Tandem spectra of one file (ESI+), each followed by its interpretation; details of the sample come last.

add_spectrum(Title=1, CollisionEnergy=50, PrecursorMz=101.0707, mz_array=np.array([59.0605, 71.7051]), intensity_array=np.array([100, 44]), ann=["C2H7N2+ (C2H2O lost)", ""])
Assignment: C4H9N2O+; most likely C4H8N2O as [M+H]+. No structure assigned. This scan alone may not settle the call. Confidence 0.92. tR 1.1 min.

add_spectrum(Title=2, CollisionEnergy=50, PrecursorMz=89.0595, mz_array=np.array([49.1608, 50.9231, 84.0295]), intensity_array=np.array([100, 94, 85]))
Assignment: Composition C4H9O2+; not identified further. This scan alone may not settle the call. Much of the strong signal is not assigned to this ion. tR 1.1 min.

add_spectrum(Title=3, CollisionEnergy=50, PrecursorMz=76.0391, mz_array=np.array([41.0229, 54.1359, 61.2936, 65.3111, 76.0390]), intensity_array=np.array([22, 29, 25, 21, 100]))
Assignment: Tentative composition C2H6NO2+. This scan alone may not settle the call. tR 1.1 min.

add_spectrum(Title=4, ChargeState="1+", CollisionEnergy=50, PrecursorMz=88.0755, mz_array=np.array([44.0495, 72.0807]), intensity_array=np.array([100, 41]), ann=["C2H6N+ (C2H4O lost)", ""])
Assignment: C4H10NO+; most likely C4H9NO as [M+H]+. No structure assigned. Confidence 0.85. tR 1.1 min.

add_spectrum(Title=5, ChargeState="1+", CollisionEnergy=50, PrecursorMz=168.1228, mz_array=np.array([42.3874, 45.0335, 83.5712, 89.0595]), intensity_array=np.array([58, 100, 61, 71]), ann=["", "C2H5O+", "", "C4H9O2+ (C2H9NO2 lost)"])
Assignment: Tentative composition C6H18NO4+. Confidence 0.52. tR 1.1 min.
Ranked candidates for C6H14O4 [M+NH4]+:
Triethylene glycol, OCCOCCOCCO, p=16%
something else, p=84%

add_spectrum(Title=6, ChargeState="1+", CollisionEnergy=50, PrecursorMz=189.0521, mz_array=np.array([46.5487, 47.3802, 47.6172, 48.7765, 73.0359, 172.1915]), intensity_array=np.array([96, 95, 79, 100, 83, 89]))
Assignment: Composition C6H14KO4+; not identified further. This ion alone may not settle the call. Much of the strong signal is not assigned to this ion. tR 1.1 min.

add_spectrum(Title=7, CollisionEnergy=50, PrecursorMz=74.0599, mz_array=np.array([41.0387, 42.0338, 44.0494, 46.0651, 56.0494, 57.0336, 57.0698, 74.0601]), intensity_array=np.array([6, 9, 8, 100, 28, 11, 30, 43]), ann=["", "C2H4N+ (CH4O lost)", "C2H6N+ (CH2O lost)", "C2H8N+ (CO lost)", "C3H6N+ (H2O lost)", "C3H5O+ (NH3 lost)", "", "C3H8NO+ (precursor)"])
Assignment: C3H8NO+; most likely C3H7NO as [M+H]+. No structure assigned. Confidence 0.96. The spectrum may be mixed. tR 1.1 min.
Ranked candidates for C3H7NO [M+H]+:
Dimethylformamide, CN(C)C=O, p=49%
N-Methylacetamide, CNC(C)=O, p=11%
something else, p=40%

add_spectrum(Title=8, CollisionEnergy=50, PrecursorMz=97.0758, mz_array=np.array([52.5468, 69.0447, 97.0759]), intensity_array=np.array([4, 22, 100]), ann=["", "C3H5N2+ (C2H4 lost)", "C5H9N2+ (precursor)"])
Assignment: C5H9N2+; most likely C5H8N2 as [M+H]+. No structure assigned. This scan alone may not settle the call. Confidence 0.79. tR 1.1 min.

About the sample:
Acquired on: Thermo Orbitrap Exploris 240
Run type: pooled QC
Run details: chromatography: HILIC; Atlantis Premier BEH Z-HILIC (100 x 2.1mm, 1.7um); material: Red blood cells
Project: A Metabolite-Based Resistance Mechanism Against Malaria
